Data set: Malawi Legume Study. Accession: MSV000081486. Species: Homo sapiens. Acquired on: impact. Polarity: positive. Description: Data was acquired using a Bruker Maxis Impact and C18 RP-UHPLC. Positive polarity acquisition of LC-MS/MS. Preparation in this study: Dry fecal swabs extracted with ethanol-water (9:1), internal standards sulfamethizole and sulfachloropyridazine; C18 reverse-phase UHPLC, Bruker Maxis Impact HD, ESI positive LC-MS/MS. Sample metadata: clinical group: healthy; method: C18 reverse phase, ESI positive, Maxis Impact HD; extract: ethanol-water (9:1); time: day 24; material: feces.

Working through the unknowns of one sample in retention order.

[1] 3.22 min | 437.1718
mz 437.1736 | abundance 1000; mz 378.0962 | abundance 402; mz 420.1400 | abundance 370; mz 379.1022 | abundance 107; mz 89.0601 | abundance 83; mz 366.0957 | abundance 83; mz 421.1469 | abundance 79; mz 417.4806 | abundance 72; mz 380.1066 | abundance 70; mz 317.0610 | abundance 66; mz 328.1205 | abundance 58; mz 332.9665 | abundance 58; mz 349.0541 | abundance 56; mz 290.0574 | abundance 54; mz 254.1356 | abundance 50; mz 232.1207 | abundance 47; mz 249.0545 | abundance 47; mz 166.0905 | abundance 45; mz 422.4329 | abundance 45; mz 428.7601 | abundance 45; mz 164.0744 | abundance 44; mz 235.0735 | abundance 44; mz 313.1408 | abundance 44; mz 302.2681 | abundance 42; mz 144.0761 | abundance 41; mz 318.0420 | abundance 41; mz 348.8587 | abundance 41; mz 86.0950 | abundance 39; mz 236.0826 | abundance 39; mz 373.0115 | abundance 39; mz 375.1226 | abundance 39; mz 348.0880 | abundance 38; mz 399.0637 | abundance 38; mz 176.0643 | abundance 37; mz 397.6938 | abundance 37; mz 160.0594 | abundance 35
Precursor loses C3H9N to 378.0962. Ion formula probably C24H25N2O6+. This scan alone may not settle the call.

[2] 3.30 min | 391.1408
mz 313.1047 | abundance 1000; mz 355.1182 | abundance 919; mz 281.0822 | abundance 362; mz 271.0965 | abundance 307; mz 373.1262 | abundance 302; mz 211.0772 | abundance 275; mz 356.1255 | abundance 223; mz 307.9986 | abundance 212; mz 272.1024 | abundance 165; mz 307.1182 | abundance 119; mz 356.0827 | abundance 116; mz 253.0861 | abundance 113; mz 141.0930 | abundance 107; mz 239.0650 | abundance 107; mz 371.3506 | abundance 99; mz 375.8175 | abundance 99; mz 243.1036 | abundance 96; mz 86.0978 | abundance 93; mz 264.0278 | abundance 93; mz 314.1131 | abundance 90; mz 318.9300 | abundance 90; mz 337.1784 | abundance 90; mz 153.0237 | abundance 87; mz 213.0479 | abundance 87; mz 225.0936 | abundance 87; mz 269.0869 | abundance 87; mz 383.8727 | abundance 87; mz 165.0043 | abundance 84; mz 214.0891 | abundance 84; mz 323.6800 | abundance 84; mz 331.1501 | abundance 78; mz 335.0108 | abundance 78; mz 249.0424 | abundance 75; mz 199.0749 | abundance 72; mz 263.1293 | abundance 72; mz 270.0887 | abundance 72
Precursor loses 2 H2O to 355.1182, C6H12O6 to 211.0772. Likely formula C20H22O8 ([M+H]+, ion C20H23O8+). Estimated probability 0.80.
Ranked candidates for C20H22O8 [M+H]+: COc1cc(CCC(=O)O)cc(-c2cc(CCC(=O)O)cc(OC)c2O)c1O 30% | COc1ccc(-c2c(CCC(=O)O)cc(OC)c(OC)c2OC)c(C(=O)O)c1 4% | not listed 66%

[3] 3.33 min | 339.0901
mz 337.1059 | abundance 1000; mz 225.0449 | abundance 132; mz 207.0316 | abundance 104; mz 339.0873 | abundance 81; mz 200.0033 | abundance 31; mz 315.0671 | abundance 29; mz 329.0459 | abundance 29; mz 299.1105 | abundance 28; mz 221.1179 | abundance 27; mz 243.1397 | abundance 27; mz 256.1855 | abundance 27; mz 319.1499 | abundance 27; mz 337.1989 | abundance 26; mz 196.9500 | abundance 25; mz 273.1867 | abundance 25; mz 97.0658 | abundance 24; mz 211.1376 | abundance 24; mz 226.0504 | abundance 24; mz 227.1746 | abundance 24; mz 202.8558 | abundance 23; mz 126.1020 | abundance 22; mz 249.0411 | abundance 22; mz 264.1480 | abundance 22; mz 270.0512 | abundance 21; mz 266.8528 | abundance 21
Reads as siloxane background ion. This scan alone may not settle the call. Estimated probability 0.92.
